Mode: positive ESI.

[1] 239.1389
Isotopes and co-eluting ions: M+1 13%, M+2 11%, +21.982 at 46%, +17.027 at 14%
70.065(0.38)[C4H8N+] 98.060(1.00)[C5H8NO+] 121.994(0.12) 126.056(0.14)[C6H8NO2+] 152.857(0.10) 158.170(0.11) 195.091(0.11) 218.092(0.11) 239.140(0.12)[C12H19N2O3+ precursor]
Ion formula C12H19N2O3+; adduct and structure open. A better scan would help confirm this. RT 8.1 min. Energy setting: 50.

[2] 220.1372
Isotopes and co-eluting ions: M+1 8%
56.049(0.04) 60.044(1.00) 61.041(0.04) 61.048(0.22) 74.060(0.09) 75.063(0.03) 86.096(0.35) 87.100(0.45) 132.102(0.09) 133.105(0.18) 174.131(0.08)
Tentatively Leu-Ser, CC(C)CC(N)C(=O)NC(CO)C(=O)O or a related isomer (C9H18N2O4, [M+H]+). What was isolated is the M+1 isotope of that ion. RT 7.2 min. Energy setting: 50.

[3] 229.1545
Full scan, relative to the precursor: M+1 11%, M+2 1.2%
70.065(1.00)[C4H8N+]
Ion C11H21N2O3+, likely [M+H]+ of C11H20N2O3; structure open. Likely class: Carboxylic acids and derivatives. RT 8.0 min. Energy setting: 50.
Possible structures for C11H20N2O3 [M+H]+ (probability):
  Pro-ile, CCC(C)C(NC(=O)C1CCCN1)C(=O)O: 26%
  none of these: 74%

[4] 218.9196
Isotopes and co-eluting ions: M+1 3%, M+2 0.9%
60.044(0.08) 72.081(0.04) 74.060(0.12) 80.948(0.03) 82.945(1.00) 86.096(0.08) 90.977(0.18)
No annotation. RT 8.2 min. Energy setting: 50.

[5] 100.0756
44.244(0.05) 47.609(0.05) 56.049(1.00)[C3H6N+] 57.556(0.06) 69.587(0.04) 74.023(0.05) 84.044(0.06)[C4H6NO+] 95.610(0.05)
Ion formula C5H10NO+; adduct and structure open. Possibly formed in the source. RT 8.0 min. Energy setting: 50.

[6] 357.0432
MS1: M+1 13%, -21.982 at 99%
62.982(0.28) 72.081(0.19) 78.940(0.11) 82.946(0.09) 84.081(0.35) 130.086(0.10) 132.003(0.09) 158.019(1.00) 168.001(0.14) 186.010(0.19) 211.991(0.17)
Small ions: 130.086 C6H12NO2+, 84.081 C5H10N+, 72.081 C4H10N+. RT 8.3 min. Energy setting: 50.

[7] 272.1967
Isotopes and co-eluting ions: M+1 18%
55.054(0.24)[C4H7+] 56.050(0.04)[C3H6N+] 58.065(0.16)[C3H8N+] 70.065(0.22)[C4H8N+] 72.081(0.99)[C4H10N+] 84.081(1.00)[C5H10N+] 98.096(0.14)[C6H12N+] 110.096(0.19)[C7H12N+] 112.112(0.10)[C7H14N+] 127.123(0.06)[C7H15N2+] 128.071(0.03) 128.107(0.05)[C7H14NO+] 130.086(0.32)[C6H12NO2+] 155.118(0.05)[C8H15N2O+] 156.101(0.11)[C8H14NO2+] 173.128(0.59)[C8H17N2O2+] 237.160(0.06)[C13H21N2O2+] 272.197(0.10)[C13H26N3O3+ precursor]
Ion C13H26N3O3+, likely [M+H]+ of C13H25N3O3; structure open. RT 7.4 min. Energy setting: 50.

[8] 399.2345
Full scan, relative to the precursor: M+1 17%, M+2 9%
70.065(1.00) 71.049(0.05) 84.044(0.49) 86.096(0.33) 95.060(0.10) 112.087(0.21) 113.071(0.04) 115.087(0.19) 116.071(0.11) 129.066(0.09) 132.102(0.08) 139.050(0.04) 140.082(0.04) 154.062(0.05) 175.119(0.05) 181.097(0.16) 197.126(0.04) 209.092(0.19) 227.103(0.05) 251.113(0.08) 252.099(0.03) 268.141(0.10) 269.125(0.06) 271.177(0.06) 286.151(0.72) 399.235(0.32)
Probably not a sample metabolite as such: magnesium adduct ion, MgC18H35N2O6+. RT 7.3 min. Energy setting: 50.

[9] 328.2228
70.065(1.00)[C4H8N+] 108.094(0.13) 156.125(0.12) 314.734(0.15)
Tentative composition C16H30N3O4+. The spectrum may be mixed. RT 7.8 min. Energy setting: 50.

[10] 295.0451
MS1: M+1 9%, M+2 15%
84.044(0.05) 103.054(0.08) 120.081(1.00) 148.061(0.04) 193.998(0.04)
Small ions: 103.054 C8H7+. Formula candidates: C10H11F3N2O3P+ (score 0.18, explains 91%). RT 7.5 min. Energy setting: 50.

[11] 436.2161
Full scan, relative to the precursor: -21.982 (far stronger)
92.094(0.29) 320.215(0.35) 365.181(0.66)[C17H25N4O5+] 436.217(1.00)[C18H31N5NaO6+ precursor]
Tentatively CC(N)C(=O)NC(C(=O)NCC(=O)N1CCCC1C(=O)NC(C)C(=O)O)C(C)C or a related isomer (C18H31N5O6, [M+Na]+). Likely class: Polypeptides. This ion alone may not settle the call. RT 7.9 min. Energy setting: 50.

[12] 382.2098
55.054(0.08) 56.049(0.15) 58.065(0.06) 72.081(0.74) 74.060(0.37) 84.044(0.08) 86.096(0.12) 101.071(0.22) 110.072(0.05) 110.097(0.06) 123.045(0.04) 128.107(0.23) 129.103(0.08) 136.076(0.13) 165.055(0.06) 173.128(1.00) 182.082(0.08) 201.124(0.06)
Small ions: 173.128 C8H17N2O2+, 136.076 C8H10NO+, 129.103 C6H13N2O+, 128.107 C7H14NO+, 110.097 C7H12N+, 101.071 C4H9N2O+, 86.096 C5H12N+, 84.044 C4H6NO+, 74.060 C3H8NO+, 72.081 C4H10N+, 58.065 C3H8N+, 56.049 C3H6N+, 55.054 C4H7+. RT 7.8 min. Energy setting: 50.

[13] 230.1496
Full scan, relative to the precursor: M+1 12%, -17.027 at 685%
55.054(0.13)[C4H7+] 56.049(0.07)[C3H6N+] 70.065(1.00)[C4H8N+] 71.068(0.56) 84.044(0.05)[C4H6NO+] 84.081(0.30)[C5H10N+] 85.040(0.30)[C3H5N2O+] 96.081(0.05)[C6H10N+] 97.040(0.09)[C4H5N2O+] 111.055(0.05)[C5H7N2O+] 112.076(0.13)[C6H10NO+] 113.034(0.20)[C4H5N2O2+] 113.071(0.08)[C5H9N2O+] 114.043(0.04) 124.076(0.07)[C7H10NO+] 129.066(0.05)[C5H9N2O2+] 129.102(0.04)[C6H13N2O+] 139.050(0.05) 139.086(0.22)[C7H11N2O+] 141.066(0.20)[C6H9N2O2+] 151.087(0.04)[C8H11N2O+] 152.107(0.06)[C9H14NO+] 167.117(0.12)[C9H15N2O+] 169.097(0.70)[C8H13N2O2+] 186.124(0.05)[C8H16N3O2+] 195.112(0.27)[C10H15N2O2+] 213.123(0.52)[C10H17N2O3+] 230.150(0.23)[C10H20N3O3+ precursor]
Tentative composition C10H20N3O3+. RT 7.8 min. Energy setting: 50.

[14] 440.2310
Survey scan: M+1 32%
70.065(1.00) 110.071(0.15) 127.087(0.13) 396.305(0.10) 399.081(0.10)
Small ions: 127.087 C6H11N2O+, 110.071 C5H8N3+, 70.065 C4H8N+. RT 8.0 min. Energy setting: 50.

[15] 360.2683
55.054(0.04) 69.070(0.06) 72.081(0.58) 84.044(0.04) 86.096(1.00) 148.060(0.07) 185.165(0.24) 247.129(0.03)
Ion C17H35N4O4+, likely [M+H]+ of C17H34N4O4; structure open. What was isolated is the M+1 isotope of that ion. The spectrum may be mixed. RT 7.9 min. Energy setting: 50.

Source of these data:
Source: Escherichia coli
Instrument: Thermo Orbitrap Exploris 240
Material: culture supernatant
Time: 2 h
Strain: clinical isolate
Dose: 4x MIC
Project: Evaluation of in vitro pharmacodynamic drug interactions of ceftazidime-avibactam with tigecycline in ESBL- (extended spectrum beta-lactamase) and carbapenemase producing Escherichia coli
